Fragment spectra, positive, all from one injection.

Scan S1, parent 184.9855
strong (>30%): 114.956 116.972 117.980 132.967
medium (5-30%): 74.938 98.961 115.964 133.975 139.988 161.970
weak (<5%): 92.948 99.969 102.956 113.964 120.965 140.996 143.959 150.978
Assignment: Reads as inorganic or metal-containing ion. (p = 0.80). tR 175 s.

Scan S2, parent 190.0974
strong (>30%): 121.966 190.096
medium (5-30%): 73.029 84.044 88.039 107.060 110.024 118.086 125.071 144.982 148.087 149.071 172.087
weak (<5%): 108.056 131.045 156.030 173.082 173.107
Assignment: Precursor loses H2O to 172.087, C2H2O to 148.087. Fragments with one fitting formula: 172.087 C10H10N3+, 149.071 C8H9N2O+, 148.087 C8H10N3+, 108.056 C5H6N3+, 107.060 C6H7N2+, 84.044 C4H6NO+. Commonly read as 84.044 (glutamate or glutamine fragment), though other structures fit. Formula: undetermined. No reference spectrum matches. tR 172 s.

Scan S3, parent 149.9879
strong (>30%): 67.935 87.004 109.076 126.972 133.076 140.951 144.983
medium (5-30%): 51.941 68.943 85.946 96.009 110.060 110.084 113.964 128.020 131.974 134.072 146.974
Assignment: Formula: undetermined. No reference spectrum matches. tR 178 s.

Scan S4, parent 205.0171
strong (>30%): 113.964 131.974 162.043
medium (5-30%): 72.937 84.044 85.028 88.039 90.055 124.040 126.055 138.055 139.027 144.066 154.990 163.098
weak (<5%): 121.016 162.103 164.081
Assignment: Fragments with one fitting formula: 85.028 C4H5O2+. Formula: undetermined. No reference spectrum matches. tR 166 s.

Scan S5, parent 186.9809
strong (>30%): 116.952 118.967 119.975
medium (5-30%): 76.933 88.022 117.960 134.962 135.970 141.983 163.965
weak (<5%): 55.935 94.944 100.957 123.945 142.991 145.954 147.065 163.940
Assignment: Reads as inorganic or metal-containing ion. (p = 0.80). tR 175 s.

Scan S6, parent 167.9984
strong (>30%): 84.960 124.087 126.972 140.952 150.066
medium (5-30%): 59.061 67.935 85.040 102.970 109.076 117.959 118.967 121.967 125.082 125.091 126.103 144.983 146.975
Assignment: Formula: undetermined. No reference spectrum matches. tR 181 s.

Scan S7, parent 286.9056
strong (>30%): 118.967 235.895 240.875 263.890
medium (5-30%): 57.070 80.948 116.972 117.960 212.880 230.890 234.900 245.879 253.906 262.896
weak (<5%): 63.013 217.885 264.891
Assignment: Reads as inorganic or metal-containing ion. (p = 0.80). tR 176 s.

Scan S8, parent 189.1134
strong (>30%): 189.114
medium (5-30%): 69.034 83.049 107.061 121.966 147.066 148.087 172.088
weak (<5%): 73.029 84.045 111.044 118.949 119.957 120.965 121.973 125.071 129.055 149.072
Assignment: Precursor loses NH3 to 172.088, C3H6 to 147.066. Composition C10H13N4+; not identified further. Possibly formed in the source. tR 173 s.

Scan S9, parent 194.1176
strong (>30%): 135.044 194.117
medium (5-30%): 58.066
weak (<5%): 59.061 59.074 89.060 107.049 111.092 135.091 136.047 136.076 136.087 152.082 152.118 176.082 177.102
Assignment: Precursor loses C3H9N to 135.044. Tentatively (4-carboxyphenyl)methyl-trimethylazanium, C[N+](C)(C)Cc1ccc(C(=O)O)cc1 (C11H16NO2, [M]+). (p = 0.57). tR 168 s.
Possible structures for C11H16NO2 [M]+ (probability): 0.57 (4-carboxyphenyl)methyl-trimethylazanium, C[N+](C)(C)Cc1ccc(C(=O)O)cc1; 0.06 (3-carboxyphenyl)methyl-trimethylazanium, C[N+](C)(C)Cc1cccc(C(=O)O)c1; 0.37 something else

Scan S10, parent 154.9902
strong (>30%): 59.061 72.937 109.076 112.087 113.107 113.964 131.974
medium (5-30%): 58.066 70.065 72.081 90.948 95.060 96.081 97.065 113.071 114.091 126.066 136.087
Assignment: Reads as iron adduct ion (FeC4H7N2O+). (p = 0.93). tR 169 s.

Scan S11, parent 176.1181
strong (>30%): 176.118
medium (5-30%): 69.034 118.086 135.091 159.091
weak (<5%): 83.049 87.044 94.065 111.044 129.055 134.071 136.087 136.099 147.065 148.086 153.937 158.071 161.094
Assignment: Precursor loses NH3 to 159.091, C2H4 to 148.086, C3H6 to 134.071. Tentative composition C10H14N3+. tR 169 s.

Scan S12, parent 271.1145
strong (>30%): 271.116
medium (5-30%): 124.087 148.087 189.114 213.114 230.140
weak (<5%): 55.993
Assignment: Formula: undetermined. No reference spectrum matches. tR 175 s.

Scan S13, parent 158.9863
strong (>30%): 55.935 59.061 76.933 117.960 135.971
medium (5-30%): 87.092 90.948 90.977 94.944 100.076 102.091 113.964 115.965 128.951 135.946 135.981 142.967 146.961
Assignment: Reads as inorganic or metal-containing ion. (p = 0.80). tR 174 s.

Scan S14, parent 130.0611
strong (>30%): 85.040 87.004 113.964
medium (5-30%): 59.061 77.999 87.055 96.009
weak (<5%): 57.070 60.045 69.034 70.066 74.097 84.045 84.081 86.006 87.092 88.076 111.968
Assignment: Precursor loses CH3NO to 85.040. Tentative composition C4H8N3O2+. The call may need more than this one scan. Much of the strong signal is not assigned to this ion. tR 166 s.

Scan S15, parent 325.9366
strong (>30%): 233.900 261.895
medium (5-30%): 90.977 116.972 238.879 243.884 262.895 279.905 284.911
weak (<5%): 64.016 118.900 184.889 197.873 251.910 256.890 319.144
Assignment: Reads as inorganic or metal-containing ion. (p = 0.80). tR 175 s.

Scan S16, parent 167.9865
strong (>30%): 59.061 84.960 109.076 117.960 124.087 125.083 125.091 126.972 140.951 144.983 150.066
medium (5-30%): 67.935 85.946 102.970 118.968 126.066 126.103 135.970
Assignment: Formula: undetermined. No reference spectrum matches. tR 178 s.

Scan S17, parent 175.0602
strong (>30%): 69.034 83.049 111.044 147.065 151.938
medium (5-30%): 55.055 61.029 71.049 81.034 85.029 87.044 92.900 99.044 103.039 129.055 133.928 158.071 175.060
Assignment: Precursor loses CO to 147.065, CH2O2 to 129.055, CH2O2 + H2O to 111.044. Ion C7H11O5+, likely [M+H]+ of C7H10O5; structure open. (p = 0.72). tR 171 s.
Possible structures (probability): 0.41 O=COC1COC2C(O)COC12 as [M+H]+; 0.06 [2-(3,4-dihydroxyoxolan-2-yl)-2-hydroxyethyl] formate, O=COCC(O)C1OCC(O)C1O as [M+H-H2O]+; 0.06 3,5,10,11-tetraoxatricyclo[6.2.1.02,6]undecan-7-ol, OC1C2COC(O2)C2OCOC12 as [M+H]+; 0.47 something else

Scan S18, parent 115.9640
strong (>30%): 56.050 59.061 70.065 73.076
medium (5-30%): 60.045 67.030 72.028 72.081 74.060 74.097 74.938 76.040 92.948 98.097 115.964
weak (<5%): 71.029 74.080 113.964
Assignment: Formula: undetermined. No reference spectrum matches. tR 177 s.

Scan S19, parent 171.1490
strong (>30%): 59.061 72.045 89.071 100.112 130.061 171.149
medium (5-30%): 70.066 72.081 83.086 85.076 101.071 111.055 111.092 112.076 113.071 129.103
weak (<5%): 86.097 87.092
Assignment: Precursor loses C3H9N to 112.076. Assigned ions: 100.112 C6H14N+, 89.071 C3H9N2O+, 72.045 C3H6NO+, 59.061 C2H7N2+. Ion C9H19N2O+, likely [M+H]+ of C9H18N2O; structure open. (p = 0.87). tR 170 s.
Possible structures for C9H18N2O [M+H]+ (probability): 0.20 3-amino-N-cyclohexylpropanamide, NCCC(=O)NC1CCCCC1; 0.05 3-amino-N-(1-methylcyclopentyl)propanamide, CC1(NC(=O)CCN)CCCC1; 0.03 2-amino-N-cyclohexylpropanamide, CC(N)C(=O)NC1CCCCC1; 0.03 3-Cyclohexyl-1,1-dimethylurea, CN(C)C(=O)NC1CCCCC1; 0.69 something else

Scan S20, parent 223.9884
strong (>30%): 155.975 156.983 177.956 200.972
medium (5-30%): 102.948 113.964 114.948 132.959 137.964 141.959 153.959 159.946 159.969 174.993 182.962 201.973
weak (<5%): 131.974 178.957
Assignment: Reads as inorganic or metal-containing ion. (p = 0.80). tR 175 s.

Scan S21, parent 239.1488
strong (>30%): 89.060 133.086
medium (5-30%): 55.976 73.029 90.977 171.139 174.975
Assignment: Likely pentaethylene glycol, OCCOCCOCCOCCOCCO or a close isomer (C10H22O6, [M+H]+). (p = 0.89). tR 184 s.
Possible structures for C10H22O6 [M+H]+ (probability): 0.44 pentaethylene glycol, OCCOCCOCCOCCOCCO; 0.56 something else

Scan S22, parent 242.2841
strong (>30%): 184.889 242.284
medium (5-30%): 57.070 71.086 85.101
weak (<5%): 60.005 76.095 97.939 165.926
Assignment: Main product ions: 85.101 C6H13+, 71.086 C5H11+, 57.070 C4H9+. Composition C16H36N+; not identified further. Class: Organonitrogen compounds. (p = 1.00). tR 182 s.

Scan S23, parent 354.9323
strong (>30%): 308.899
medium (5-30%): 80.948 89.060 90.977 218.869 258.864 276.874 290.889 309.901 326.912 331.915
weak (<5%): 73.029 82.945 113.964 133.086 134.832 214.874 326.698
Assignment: Reads as inorganic or metal-containing ion. (p = 0.80). tR 177 s.

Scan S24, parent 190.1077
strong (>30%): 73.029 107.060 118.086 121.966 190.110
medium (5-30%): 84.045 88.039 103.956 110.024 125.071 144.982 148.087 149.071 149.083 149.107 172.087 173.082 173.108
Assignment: Precursor loses NH3 to 173.082. Fragments with one fitting formula: 149.083 C7H9N4+, 148.087 C8H10N3+, 125.071 C6H9N2O+, 118.086 C5H12NO2+, 107.060 C6H7N2+, 88.039 C3H6NO2+, 84.045 C4H6NO+, 73.029 C3H5O2+. Formula: undetermined. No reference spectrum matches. tR 169 s.

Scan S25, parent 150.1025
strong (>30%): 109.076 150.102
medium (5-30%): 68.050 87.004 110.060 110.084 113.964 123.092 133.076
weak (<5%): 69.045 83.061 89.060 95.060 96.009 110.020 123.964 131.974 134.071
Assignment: Precursor loses NH3 to 133.076, HCN to 123.092. Tentative composition C8H12N3+. (p = 0.78). tR 168 s.

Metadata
MS platform: Q Exactive
This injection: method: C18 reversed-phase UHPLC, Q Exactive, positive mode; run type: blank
Study: EMP 500 Metabolomics
